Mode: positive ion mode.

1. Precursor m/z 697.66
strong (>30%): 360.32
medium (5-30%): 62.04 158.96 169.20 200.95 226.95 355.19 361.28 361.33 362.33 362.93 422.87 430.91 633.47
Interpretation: Ion formula C44H86N2NaO2+; adduct and structure open. A better scan would help confirm this. (p = 0.97). Eluted at 10.3 min.

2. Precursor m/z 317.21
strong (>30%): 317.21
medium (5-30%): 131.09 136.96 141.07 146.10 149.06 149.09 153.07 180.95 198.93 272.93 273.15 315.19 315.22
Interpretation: Best ion formula, uncertain: C20H29O3+. A better scan would help confirm this. Eluted at 6.2 min.

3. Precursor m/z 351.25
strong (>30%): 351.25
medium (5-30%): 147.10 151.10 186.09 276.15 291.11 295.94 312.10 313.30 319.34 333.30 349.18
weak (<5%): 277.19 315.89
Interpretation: Best ion formula, uncertain: C19H36NaO4+. Another ion of the same compound would help confirm this. Eluted at 7.3 min.

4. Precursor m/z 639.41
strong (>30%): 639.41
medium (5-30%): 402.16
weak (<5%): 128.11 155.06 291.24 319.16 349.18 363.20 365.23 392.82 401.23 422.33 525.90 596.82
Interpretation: Best ion formula, uncertain: C33H60NaO10+. Another ion of the same compound would help confirm this. Eluted at 6.7 min.

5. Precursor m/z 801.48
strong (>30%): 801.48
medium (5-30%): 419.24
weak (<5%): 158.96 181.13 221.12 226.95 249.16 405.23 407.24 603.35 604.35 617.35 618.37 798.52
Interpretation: Ion C43H70NaO12+, likely [M+Na]+ of C43H70O12; structure open. (p = 0.72). Eluted at 10.5 min.
Chance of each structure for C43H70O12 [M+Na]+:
0.30 Trinactin, CCC1CC2CCC(O2)C(C)C(=O)OC(CC)CC2CCC(O2)C(C)C(=O)OC(CC)CC2CCC(O2)C(C)C(=O)OC(C)CC2CCC(O2)C(C)C(=O)O1
0.27 CCC1CC2CCC(O2)C(C)C(=O)OC(C)CC2CCC(O2)C(C)C(=O)OC(C(C)C)CC2CCC(O2)C(C)C(=O)OC(C)CC2CCC(O2)C(C)C(=O)O1
0.43 not listed

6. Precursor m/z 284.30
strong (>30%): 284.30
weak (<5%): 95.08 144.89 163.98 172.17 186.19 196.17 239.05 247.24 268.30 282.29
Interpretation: Best ion formula, uncertain: C18H38NO+. A better scan would help confirm this. Eluted at 9.2 min.

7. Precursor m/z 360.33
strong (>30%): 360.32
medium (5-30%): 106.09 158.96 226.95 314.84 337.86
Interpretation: Best ion formula, uncertain: C22H43NNaO+. Another ion of the same compound would help confirm this. Eluted at 10.3 min.

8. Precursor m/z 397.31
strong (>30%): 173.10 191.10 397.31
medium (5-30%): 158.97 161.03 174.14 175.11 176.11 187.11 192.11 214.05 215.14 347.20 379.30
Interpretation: Best ion formula, uncertain: C27H41O2+. Eluted at 8.6 min.

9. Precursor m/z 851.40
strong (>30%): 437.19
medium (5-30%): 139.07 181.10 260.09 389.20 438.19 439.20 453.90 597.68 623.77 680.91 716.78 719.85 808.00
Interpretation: Best ion formula, uncertain: C48H60NaO12+. A better scan would help confirm this. (p = 0.77). Eluted at 4.2 min.

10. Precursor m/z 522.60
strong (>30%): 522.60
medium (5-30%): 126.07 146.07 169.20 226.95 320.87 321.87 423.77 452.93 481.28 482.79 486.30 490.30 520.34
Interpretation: Best ion formula, uncertain: C36H76N+. A better scan would help confirm this. Eluted at 9.7 min.

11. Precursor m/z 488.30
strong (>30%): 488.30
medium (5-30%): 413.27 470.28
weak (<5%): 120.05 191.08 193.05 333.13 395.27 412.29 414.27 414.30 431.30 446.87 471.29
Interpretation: Best ion formula, uncertain: C26H43NNaO6+. A better scan would help confirm this. (p = 0.80). Eluted at 3.1 min.
Chance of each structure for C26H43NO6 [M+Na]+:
0.04 glycocholic acid, CC(CCC(=O)NCC(=O)O)C1CCC2C3C(O)CC4CC(O)CCC4(C)C3CC(O)C12C
0.03 CNC(=O)OC1CCC2(C)C(C1)CC(O)C1C2CC(O)C2(C)C(C(C)CCC(=O)O)CCC12
0.03 CC(CCC(=O)O)C1CCC2C3C(O)CC4CC(OC(=O)CN)CCC4(C)C3CC(O)C12C
0.90 not listed

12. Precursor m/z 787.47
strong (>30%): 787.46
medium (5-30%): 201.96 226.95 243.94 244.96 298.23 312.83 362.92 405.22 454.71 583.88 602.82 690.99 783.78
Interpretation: Best ion formula, uncertain: C42H68NaO12+. Eluted at 10.2 min.

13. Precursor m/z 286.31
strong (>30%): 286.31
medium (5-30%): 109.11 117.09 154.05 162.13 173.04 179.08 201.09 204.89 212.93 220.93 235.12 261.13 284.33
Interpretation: Best ion formula, uncertain: C18H40NO+. A better scan would help confirm this. Eluted at 7.2 min.

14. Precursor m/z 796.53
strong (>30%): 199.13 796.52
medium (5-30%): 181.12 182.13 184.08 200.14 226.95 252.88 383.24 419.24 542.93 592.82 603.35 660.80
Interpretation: Best ion formula, uncertain: C43H74NO12+. Another ion of the same compound would help confirm this. (p = 0.63). Eluted at 10.6 min.

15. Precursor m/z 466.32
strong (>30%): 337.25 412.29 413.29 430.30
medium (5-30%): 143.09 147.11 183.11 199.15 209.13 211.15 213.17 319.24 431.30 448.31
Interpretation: [M+H]+ of C26H43NO6; a weak lead is glycocholic acid, CC(CCC(=O)NCC(=O)O)C1CCC2C3C(O)CC4CC(O)CCC4(C)C3CC(O)C12C or something close to it. Class: Steroids and steroid derivatives. (p = 0.61). Eluted at 3.1 min.
Chance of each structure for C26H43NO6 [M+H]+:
0.10 glycocholic acid, CC(CCC(=O)NCC(=O)O)C1CCC2C3C(O)CC4CC(O)CCC4(C)C3CC(O)C12C
0.04 CC(CCC(=O)NCC(=O)O)C1CCC2C3(O)CCC4CC(O)CCC4(C)C3CC(O)C12C
0.04 glycohyocholic acid, CC(CCC(=O)NCC(=O)O)C1CCC2C3C(O)C(O)C4CC(O)CCC4(C)C3CCC12C
0.04 CC(CCC(=O)NCC(=O)O)C1CCC2C3CC(O)C4C(O)CCCC4(C)C3CC(O)C12C
0.78 not listed

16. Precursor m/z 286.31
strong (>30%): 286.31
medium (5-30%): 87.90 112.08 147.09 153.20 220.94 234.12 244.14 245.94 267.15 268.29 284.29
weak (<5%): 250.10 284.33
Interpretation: Best ion formula, uncertain: C18H40NO+. A better scan would help confirm this. Eluted at 8.3 min.

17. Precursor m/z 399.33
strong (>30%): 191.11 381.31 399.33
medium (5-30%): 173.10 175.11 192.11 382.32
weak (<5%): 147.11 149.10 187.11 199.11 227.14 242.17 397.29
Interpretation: Best ion formula, uncertain: C27H43O2+. Class: Steroids and steroid derivatives. (p = 0.81). Eluted at 9.0 min.
Chance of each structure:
0.15 CC1=C(C=CC2=CCCC3(C)C2CCC3C(C)CCCC(C)C)CC(O)CC1=O as [M+H]+
0.09 CC(C)CCCC(C)C1CCC2C3=C(CCC21C)C1(C)CCC(=O)C2OC21CC3 as [M+H]+
0.06 5alpha,8alpha-epidioxycholest-6-en-3beta-ol, CC(C)CCCC(C)C1CCC2C1(C)CCC1C23C=CC2(CC(O)CCC12C)OO3 as [M+H-H2O]+
0.70 not listed

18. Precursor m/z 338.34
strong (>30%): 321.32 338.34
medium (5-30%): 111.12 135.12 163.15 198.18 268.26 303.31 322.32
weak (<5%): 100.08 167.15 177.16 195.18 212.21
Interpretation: Likely the lipid FA 22:1 amide (C22H43NO, [M+H]+). (p = 0.75). Eluted at 10.3 min.

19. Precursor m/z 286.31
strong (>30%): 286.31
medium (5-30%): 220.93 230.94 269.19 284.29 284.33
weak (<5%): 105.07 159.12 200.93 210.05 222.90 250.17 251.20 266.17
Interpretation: Best ion formula, uncertain: C18H40NO+. A better scan would help confirm this. Eluted at 7.7 min.

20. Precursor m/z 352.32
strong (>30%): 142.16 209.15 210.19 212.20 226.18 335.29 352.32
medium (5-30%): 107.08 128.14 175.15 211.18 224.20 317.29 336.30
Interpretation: Best ion formula, uncertain: C22H42NO2+. (p = 0.68). Eluted at 7.7 min.

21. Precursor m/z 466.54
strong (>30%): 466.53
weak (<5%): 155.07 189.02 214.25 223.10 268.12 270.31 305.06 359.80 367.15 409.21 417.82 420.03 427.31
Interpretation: Best ion formula, uncertain: C32H68N+. A better scan would help confirm this. Eluted at 9.7 min.

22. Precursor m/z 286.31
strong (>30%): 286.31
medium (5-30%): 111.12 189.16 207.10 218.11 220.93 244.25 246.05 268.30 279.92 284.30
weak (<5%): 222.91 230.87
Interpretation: Ion formula C18H40NO+; adduct and structure open. A better scan would help confirm this. Eluted at 8.8 min.

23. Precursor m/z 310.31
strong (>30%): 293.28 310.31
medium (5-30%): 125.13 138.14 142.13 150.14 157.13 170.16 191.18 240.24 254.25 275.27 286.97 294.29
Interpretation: Best ion formula, uncertain: C20H40NO+. Eluted at 9.3 min.

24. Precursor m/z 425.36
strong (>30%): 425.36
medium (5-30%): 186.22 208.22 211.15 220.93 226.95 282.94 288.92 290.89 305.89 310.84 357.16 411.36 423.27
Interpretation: Best ion formula, uncertain: C24H50NaO4+. Another ion of the same compound would help confirm this. Eluted at 10.6 min.

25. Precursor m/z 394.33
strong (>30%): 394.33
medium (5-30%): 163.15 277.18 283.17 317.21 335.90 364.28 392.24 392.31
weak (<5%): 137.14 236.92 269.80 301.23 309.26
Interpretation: Best ion formula, uncertain: C22H45NNaO3+. Another ion of the same compound would help confirm this. Eluted at 6.3 min.

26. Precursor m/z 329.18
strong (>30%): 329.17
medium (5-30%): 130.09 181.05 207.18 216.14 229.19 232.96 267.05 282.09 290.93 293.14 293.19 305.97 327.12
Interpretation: Best ion formula, uncertain: C18H26NaO4+. Another ion of the same compound would help confirm this. Eluted at 3.1 min.

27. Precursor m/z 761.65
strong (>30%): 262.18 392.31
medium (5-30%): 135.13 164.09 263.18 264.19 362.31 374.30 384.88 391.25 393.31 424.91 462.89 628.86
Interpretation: Best ion formula, uncertain: C44H86N2NaO6+. A better scan would help confirm this. (p = 0.81). Eluted at 7.8 min.

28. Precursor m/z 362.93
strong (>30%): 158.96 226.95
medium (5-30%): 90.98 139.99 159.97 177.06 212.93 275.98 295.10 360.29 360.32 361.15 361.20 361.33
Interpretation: Reads as inorganic or metal-containing ion. A better scan would help confirm this. (p = 0.72). Eluted at 10.5 min.

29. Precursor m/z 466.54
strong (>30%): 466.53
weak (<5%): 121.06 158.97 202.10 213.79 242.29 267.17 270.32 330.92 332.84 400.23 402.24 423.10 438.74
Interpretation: Best ion formula, uncertain: C32H68N+. A better scan would help confirm this. Eluted at 10.2 min.

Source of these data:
Organism or sample type: Cyanobacteria
MS platform: maXis
Preparation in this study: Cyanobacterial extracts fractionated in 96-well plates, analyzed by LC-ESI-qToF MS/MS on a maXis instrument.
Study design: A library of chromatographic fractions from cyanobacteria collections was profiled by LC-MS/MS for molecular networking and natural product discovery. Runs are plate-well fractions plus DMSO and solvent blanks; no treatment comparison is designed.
Sample metadata: method: LC-ESI-qToF MS/MS, maXis
Dataset: Cyanobacteria
